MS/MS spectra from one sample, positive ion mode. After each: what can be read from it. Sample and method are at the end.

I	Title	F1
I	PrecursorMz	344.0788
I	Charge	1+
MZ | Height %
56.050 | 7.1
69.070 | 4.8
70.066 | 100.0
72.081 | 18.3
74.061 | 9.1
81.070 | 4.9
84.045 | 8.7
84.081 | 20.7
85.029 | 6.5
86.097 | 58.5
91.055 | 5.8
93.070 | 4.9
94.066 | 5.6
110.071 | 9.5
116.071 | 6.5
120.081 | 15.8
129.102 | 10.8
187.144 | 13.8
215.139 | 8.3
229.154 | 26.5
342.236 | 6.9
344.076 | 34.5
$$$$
Candidate ion formulas, none certain: C17H15ClN3O3+ (score 0.12, explains 81%). Fragments with one fitting formula: 120.081 C8H10N+, 116.071 C5H10NO2+, 110.071 C5H8N3+, 94.066 C6H8N+, 91.055 C7H7+, 86.097 C5H12N+, 85.029 C4H5O2+, 84.081 C5H10N+, 84.045 C4H6NO+, 74.061 C3H8NO+, 72.081 C4H10N+, 70.066 C4H8N+, 56.050 C3H6N+. Possible markers: 120.081 (phenylalanine immonium), 86.097 (leucine or isoleucine immonium), 84.081 (lysine or pipecolate immonium). Eluted at 137 s.

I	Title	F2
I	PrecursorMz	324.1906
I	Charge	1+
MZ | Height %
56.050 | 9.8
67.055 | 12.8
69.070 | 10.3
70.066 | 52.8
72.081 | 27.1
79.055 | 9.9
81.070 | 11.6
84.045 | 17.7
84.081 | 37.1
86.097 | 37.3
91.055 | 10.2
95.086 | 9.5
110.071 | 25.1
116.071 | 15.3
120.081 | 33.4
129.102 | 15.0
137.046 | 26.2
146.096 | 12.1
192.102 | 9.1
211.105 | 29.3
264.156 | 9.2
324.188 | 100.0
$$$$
Candidate ion formulas, none certain: C16H26N3O4+ (score 0.12, explains 84%). Fragments with one fitting formula: 146.096 C10H12N+, 120.081 C8H10N+, 116.071 C5H10NO2+, 110.071 C5H8N3+, 95.086 C7H11+, 91.055 C7H7+, 86.097 C5H12N+, 84.081 C5H10N+, 84.045 C4H6NO+, 81.070 C6H9+, 79.055 C6H7+, 72.081 C4H10N+, 70.066 C4H8N+, 69.070 C5H9+, 67.055 C5H7+, 56.050 C3H6N+. Possible markers: 120.081 (phenylalanine immonium), 110.071 (histidine immonium), 91.055 (benzyl or tropylium). Eluted at 138 s.

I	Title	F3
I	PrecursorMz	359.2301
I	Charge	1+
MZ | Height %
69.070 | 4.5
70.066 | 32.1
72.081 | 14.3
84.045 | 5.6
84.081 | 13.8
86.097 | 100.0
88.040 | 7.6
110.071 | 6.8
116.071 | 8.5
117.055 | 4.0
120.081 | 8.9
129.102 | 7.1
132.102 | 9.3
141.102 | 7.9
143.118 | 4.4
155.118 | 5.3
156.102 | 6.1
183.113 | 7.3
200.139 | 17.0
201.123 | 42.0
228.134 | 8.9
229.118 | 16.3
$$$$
Tentatively Asn-Leu-Ile, CCC(C)C(NC(=O)C(CC(C)C)NC(=O)C(N)CC(N)=O)C(=O)O or a related isomer (C16H30N4O5, [M+H]+). Class: Polypeptides. Eluted at 139 s.
Peak assignments: 229.118 C10H17N2O4+; 228.134 C10H18N3O3+; 201.123 C9H17N2O3+; 200.139 C9H18N3O2+; 183.113 C9H15N2O2+; 156.102 C8H14NO2+; 155.118 C8H15N2O+; 143.118 C7H15N2O+; 141.102 C7H13N2O+; 132.102 C6H14NO2+; 129.102 C6H13N2O+; 120.081 C8H10N+; 117.055 C5H9O3+; 116.071 C5H10NO2+; 110.071 C5H8N3+; 88.040 C3H6NO2+; 86.097 C5H12N+; 84.081 C5H10N+; 84.045 C4H6NO+; 72.081 C4H10N+; 70.066 C4H8N+; 69.070 C5H9+

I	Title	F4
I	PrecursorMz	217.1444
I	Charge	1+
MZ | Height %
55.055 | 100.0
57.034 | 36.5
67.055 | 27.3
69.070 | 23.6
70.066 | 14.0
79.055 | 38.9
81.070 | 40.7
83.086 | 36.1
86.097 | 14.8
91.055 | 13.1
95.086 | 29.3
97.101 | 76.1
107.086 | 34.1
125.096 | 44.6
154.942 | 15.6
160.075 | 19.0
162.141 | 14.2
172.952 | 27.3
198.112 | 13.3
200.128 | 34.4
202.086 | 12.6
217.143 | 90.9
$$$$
Fragments with one fitting formula: 97.101 C7H13+, 95.086 C7H11+, 86.097 C5H12N+, 83.086 C6H11+, 81.070 C6H9+, 70.066 C4H8N+, 69.070 C5H9+, 67.055 C5H7+, 57.034 C3H5O+, 55.055 C4H7+. Eluted at 139 s.

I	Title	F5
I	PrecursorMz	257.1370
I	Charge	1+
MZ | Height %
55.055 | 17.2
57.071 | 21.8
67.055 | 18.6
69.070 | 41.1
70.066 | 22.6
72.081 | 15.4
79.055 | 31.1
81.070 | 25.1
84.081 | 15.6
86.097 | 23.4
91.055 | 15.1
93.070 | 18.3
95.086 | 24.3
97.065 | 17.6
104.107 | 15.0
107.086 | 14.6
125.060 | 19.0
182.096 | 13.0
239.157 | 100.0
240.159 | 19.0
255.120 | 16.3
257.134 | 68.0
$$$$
Losses from the precursor: C6H10O5 to 95.086. Fragments with one fitting formula: 107.086 C8H11+, 104.107 C5H14NO+, 97.065 C6H9O+, 95.086 C7H11+, 93.070 C7H9+, 91.055 C7H7+, 86.097 C5H12N+, 84.081 C5H10N+, 81.070 C6H9+, 79.055 C6H7+, 72.081 C4H10N+, 70.066 C4H8N+, 69.070 C5H9+, 67.055 C5H7+, 57.071 C4H9+, 55.055 C4H7+. Possible markers: 104.107 (choline), 91.055 (benzyl or tropylium), 86.097 (leucine or isoleucine immonium). Eluted at 139 s.

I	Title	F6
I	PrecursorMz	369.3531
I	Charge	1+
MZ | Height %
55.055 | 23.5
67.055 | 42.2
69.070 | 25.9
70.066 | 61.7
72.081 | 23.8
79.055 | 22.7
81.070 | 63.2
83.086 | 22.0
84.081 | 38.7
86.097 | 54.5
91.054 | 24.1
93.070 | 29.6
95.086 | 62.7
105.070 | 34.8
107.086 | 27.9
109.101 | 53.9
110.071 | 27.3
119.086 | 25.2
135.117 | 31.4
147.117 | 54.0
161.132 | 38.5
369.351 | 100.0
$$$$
Fragments with one fitting formula: 161.132 C12H17+, 147.117 C11H15+, 135.117 C10H15+, 119.086 C9H11+, 109.101 C8H13+, 107.086 C8H11+, 105.070 C8H9+, 95.086 C7H11+, 93.070 C7H9+, 91.054 C7H7+, 86.097 C5H12N+, 84.081 C5H10N+, 83.086 C6H11+, 81.070 C6H9+, 79.055 C6H7+, 72.081 C4H10N+, 70.066 C4H8N+, 69.070 C5H9+, 67.055 C5H7+, 55.055 C4H7+. Possible markers: 91.054 (benzyl or tropylium), 86.097 (leucine or isoleucine immonium), 84.081 (lysine or pipecolate immonium). Eluted at 139 s.

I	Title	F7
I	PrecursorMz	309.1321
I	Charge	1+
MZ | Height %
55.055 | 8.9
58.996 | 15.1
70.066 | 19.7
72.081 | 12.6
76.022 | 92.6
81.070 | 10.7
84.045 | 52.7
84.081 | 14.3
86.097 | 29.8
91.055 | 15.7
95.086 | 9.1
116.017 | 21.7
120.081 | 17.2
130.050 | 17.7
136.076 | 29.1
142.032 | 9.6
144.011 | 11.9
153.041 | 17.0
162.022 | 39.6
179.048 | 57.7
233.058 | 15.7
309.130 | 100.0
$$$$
Fragments with one fitting formula: 130.050 C5H8NO3+, 120.081 C8H10N+, 95.086 C7H11+, 91.055 C7H7+, 86.097 C5H12N+, 84.081 C5H10N+, 84.045 C4H6NO+, 81.070 C6H9+, 72.081 C4H10N+, 70.066 C4H8N+, 55.055 C4H7+. Possible markers: 120.081 (phenylalanine immonium), 91.055 (benzyl or tropylium), 86.097 (leucine or isoleucine immonium). Eluted at 140 s.

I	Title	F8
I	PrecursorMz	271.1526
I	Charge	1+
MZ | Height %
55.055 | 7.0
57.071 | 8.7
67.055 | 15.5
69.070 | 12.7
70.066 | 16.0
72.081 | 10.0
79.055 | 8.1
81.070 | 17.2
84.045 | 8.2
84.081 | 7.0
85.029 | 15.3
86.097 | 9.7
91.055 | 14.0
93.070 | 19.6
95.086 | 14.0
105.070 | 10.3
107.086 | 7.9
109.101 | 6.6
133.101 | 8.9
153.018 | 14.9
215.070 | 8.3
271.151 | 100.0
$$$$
Candidate ion formulas, none certain: C8H24N4O4P+ (score 0.15, explains 90%). Losses from the precursor: C6H10O5 to 109.101. Fragments with one fitting formula: 133.101 C10H13+, 109.101 C8H13+, 107.086 C8H11+, 105.070 C8H9+, 95.086 C7H11+, 93.070 C7H9+, 91.055 C7H7+, 86.097 C5H12N+, 85.029 C4H5O2+, 84.081 C5H10N+, 84.045 C4H6NO+, 81.070 C6H9+, 79.055 C6H7+, 72.081 C4H10N+, 70.066 C4H8N+, 69.070 C5H9+, 67.055 C5H7+, 57.071 C4H9+, 55.055 C4H7+. Possible markers: 91.055 (benzyl or tropylium), 86.097 (leucine or isoleucine immonium), 84.081 (lysine or pipecolate immonium). Eluted at 140 s.

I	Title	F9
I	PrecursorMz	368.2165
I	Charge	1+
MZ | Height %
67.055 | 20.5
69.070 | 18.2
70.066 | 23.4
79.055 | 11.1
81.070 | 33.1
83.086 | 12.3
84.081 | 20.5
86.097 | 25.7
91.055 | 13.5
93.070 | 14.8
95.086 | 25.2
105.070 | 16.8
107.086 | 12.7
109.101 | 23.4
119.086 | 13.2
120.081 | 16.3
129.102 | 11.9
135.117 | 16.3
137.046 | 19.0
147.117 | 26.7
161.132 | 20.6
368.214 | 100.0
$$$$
Candidate ion formulas, none certain: C18H30N3O5+ (score 0.09, explains 95%). Fragments with one fitting formula: 161.132 C12H17+, 147.117 C11H15+, 135.117 C10H15+, 120.081 C8H10N+, 119.086 C9H11+, 109.101 C8H13+, 107.086 C8H11+, 105.070 C8H9+, 95.086 C7H11+, 93.070 C7H9+, 91.055 C7H7+, 86.097 C5H12N+, 84.081 C5H10N+, 83.086 C6H11+, 81.070 C6H9+, 79.055 C6H7+, 70.066 C4H8N+, 69.070 C5H9+, 67.055 C5H7+. Possible markers: 120.081 (phenylalanine immonium), 91.055 (benzyl or tropylium), 86.097 (leucine or isoleucine immonium). Eluted at 141 s.

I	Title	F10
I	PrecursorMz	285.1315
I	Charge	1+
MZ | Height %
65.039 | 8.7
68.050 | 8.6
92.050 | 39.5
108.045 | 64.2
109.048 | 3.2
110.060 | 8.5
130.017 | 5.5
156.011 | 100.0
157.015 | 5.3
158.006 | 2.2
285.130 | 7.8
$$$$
Fragments with one fitting formula: 92.050 C6H6N+, 68.050 C4H6N+, 65.039 C5H5+. Eluted at 142 s.

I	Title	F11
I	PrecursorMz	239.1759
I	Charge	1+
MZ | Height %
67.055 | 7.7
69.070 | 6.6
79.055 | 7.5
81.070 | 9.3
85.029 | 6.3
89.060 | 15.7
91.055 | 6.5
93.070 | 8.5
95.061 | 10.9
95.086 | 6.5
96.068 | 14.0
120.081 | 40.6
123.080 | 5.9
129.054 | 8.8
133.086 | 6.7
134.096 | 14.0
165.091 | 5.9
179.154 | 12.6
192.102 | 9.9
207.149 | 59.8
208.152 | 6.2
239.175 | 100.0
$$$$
Best ion formula, uncertain: C13H23N2O2+. This spectrum alone may not be enough to confirm it. Eluted at 142 s.
Peak assignments: 239.175 C13H23N2O2+ precursor; 207.149 C12H19N2O+ loss of CH4O; 179.154 C11H19N2+ loss of C2H4O2; 165.091 C10H13O2+ loss of C3H10N2; 134.096 C9H12N+; 123.080 C8H11O+; 120.081 C8H10N+; 95.086 C7H11+; 95.061 C5H7N2+; 93.070 C7H9+; 91.055 C7H7+; 85.029 C4H5O2+; 81.070 C6H9+; 79.055 C6H7+; 69.070 C5H9+; 67.055 C5H7+

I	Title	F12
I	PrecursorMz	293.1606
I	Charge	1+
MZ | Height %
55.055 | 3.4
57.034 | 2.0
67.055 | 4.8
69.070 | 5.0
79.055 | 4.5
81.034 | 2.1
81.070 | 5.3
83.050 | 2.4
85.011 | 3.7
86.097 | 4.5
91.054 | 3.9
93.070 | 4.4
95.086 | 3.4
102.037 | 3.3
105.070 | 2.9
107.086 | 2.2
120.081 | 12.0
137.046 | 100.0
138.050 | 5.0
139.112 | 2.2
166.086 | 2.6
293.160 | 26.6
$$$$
Candidate ion formulas, none certain: C14H21N4O3+ (score 0.32, explains 87%). Fragments with one fitting formula: 120.081 C8H10N+, 81.070 C6H9+. Eluted at 144 s.

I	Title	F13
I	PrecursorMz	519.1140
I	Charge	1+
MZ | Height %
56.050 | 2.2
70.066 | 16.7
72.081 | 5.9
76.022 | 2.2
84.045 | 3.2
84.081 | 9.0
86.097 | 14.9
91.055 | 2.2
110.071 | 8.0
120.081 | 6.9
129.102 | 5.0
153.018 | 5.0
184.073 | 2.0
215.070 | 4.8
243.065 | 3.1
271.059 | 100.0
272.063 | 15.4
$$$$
Fragments with one fitting formula: 120.081 C8H10N+, 110.071 C5H8N3+, 86.097 C5H12N+, 84.081 C5H10N+, 72.081 C4H10N+, 70.066 C4H8N+. Possible markers: 70.066 (proline immonium). Eluted at 144 s.

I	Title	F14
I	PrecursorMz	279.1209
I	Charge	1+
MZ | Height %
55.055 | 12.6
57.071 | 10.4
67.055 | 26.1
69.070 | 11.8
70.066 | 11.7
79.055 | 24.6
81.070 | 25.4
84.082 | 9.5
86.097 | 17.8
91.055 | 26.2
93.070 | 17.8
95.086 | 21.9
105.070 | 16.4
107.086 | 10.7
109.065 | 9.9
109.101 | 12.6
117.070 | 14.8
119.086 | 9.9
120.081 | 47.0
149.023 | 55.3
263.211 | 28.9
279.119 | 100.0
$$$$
Losses from the precursor: C6H10O5 to 117.070. Fragments with one fitting formula: 120.081 C8H10N+, 119.086 C9H11+, 117.070 C9H9+, 109.101 C8H13+, 107.086 C8H11+, 105.070 C8H9+, 95.086 C7H11+, 93.070 C7H9+, 91.055 C7H7+, 86.097 C5H12N+, 84.082 C5H10N+, 81.070 C6H9+, 79.055 C6H7+, 70.066 C4H8N+, 69.070 C5H9+, 67.055 C5H7+, 57.071 C4H9+, 55.055 C4H7+. Possible markers: 120.081 (phenylalanine immonium), 91.055 (benzyl or tropylium), 86.097 (leucine or isoleucine immonium). Eluted at 145 s.

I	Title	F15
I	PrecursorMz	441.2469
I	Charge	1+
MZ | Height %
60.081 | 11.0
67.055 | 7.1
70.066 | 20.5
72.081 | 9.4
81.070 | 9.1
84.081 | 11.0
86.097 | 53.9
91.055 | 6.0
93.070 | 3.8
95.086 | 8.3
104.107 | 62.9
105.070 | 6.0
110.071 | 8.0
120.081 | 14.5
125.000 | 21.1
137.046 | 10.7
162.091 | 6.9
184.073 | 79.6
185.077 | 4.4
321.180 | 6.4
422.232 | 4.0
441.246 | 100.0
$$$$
Fragments with one fitting formula: 120.081 C8H10N+, 105.070 C8H9+, 104.107 C5H14NO+, 95.086 C7H11+, 91.055 C7H7+, 86.097 C5H12N+, 84.081 C5H10N+, 81.070 C6H9+, 72.081 C4H10N+, 70.066 C4H8N+, 67.055 C5H7+, 60.081 C3H10N+. Possible markers: 120.081 (phenylalanine immonium), 104.107 (choline), 70.066 (proline immonium). Eluted at 145 s.

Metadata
Species: Mus musculus
MS platform: Q Exactive Plus
Study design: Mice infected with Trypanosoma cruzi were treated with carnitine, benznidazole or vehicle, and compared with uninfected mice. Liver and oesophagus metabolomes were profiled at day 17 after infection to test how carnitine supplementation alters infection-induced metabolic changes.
Run details: material: oesophagus; time: 17 days after infection; strain: C3H/HeJ; method: C8 column, positive mode, Q Exactive Plus; health: acute Chagas disease; treatment: infected, benznidazole
Data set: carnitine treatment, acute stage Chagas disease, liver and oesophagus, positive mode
